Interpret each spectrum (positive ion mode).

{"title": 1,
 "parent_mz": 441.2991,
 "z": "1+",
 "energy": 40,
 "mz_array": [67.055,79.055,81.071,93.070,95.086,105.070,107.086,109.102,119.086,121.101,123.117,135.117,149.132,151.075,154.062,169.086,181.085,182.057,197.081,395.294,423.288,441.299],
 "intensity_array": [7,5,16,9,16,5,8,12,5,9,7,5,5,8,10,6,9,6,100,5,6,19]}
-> Fragment formulas: 197.081 C10H13O4+, 95.086 C7H11+. Best ion formula, uncertain: C28H41O4+. Estimated probability 0.89. Retention time: 889 s.

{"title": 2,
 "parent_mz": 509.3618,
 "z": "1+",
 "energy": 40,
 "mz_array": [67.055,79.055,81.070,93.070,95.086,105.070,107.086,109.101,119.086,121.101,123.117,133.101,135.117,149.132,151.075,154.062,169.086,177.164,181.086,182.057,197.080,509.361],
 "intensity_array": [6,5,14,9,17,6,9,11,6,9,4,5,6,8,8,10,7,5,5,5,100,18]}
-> Fragment formulas: 197.080 C10H13O4+, 95.086 C7H11+. Best ion formula, uncertain: C33H49O4+. Estimated probability 0.59. Retention time: 889 s.

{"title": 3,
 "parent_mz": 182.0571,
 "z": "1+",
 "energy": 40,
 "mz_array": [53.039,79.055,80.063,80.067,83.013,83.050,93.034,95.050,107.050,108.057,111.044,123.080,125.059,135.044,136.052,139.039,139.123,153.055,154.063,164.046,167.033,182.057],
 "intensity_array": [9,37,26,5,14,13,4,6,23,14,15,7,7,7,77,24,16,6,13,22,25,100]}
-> Neutral losses: H2O to 164.046, CO to 154.063, CH2O2 to 136.052, C2H2O3 to 108.057. Assigned ions: 164.046 C7H6N3O2+, 154.063 C6H8N3O2+, 136.052 C6H6N3O+, 111.044 C6H7O2+, 83.013 C4H3O2+, 79.055 C6H7+. Ion C7H8N3O3+, likely [M+H]+ of C7H7N3O3; structure open. Estimated probability 0.83. Retention time: 890 s.

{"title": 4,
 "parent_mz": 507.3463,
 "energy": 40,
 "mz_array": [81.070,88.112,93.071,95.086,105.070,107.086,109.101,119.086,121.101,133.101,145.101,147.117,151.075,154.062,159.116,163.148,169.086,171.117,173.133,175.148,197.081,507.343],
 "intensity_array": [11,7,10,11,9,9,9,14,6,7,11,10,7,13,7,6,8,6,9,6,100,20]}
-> Candidate ion formulas, none certain: C33H47O4+, score 0.76. Assuming C33H47O4+: main product ions: 197.081 C10H13O4+, 119.086 C9H11+, 81.070 C6H9+. Retention time: 890 s.

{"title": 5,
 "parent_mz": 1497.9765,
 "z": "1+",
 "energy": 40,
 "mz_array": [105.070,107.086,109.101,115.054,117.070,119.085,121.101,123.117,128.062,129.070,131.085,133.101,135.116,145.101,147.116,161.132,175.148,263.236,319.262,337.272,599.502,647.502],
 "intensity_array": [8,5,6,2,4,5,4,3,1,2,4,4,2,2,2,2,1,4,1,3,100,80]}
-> Main product ions: 119.085 C9H11+, 109.101 C8H13+, 107.086 C8H11+, 105.070 C8H9+. Ion formula C85H143O17P2+; adduct and structure open. Much of the strong signal is not assigned to this ion. Retention time: 890 s.

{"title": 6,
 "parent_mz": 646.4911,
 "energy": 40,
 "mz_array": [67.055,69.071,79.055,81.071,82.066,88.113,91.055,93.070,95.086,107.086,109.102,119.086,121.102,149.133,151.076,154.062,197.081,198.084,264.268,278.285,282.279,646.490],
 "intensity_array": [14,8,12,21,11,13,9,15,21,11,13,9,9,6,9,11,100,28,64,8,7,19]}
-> By mass alone: 95.086 C7H11+, 93.070 C7H9+, 81.071 C6H9+. Candidate ion formulas, none certain: C35H68NO9+, score 0.11. Retention time: 891 s.

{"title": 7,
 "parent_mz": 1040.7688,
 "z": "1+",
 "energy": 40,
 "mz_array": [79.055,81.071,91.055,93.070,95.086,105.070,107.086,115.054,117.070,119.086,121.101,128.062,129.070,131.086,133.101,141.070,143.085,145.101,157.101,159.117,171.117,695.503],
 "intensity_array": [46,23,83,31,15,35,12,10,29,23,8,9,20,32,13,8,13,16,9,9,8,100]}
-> Fragments: 695.503 C47H67O4+, 131.086 C10H11+, 105.070 C8H9+, 93.070 C7H9+, 91.055 C7H7+, 79.055 C6H7+. Best ion formula, uncertain: C69H102NO6+. Retention time: 891 s.

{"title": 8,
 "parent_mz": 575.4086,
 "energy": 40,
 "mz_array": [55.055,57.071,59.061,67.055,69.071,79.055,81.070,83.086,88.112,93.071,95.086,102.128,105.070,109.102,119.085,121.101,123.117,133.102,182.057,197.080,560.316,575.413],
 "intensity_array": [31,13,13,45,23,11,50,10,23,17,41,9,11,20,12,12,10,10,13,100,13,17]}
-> By mass alone: 95.086 C7H11+, 81.070 C6H9+, 67.055 C5H7+. Retention time: 891 s.

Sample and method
Source: Mus musculus
MS platform: Thermo Q Exactive Plus Orbitrap
Run details: genotype: Fgf21 floxed control (wild type); treatment: transverse aortic constriction; time: 3 days post-surgery; method: positive ion mode, reversed phase C18; material: heart; timepoint: 3 Days
Study: Lipidomic signatures of hepato-cardiac FGF21 signaling in pressure overload- induced cardiac hypertrophy
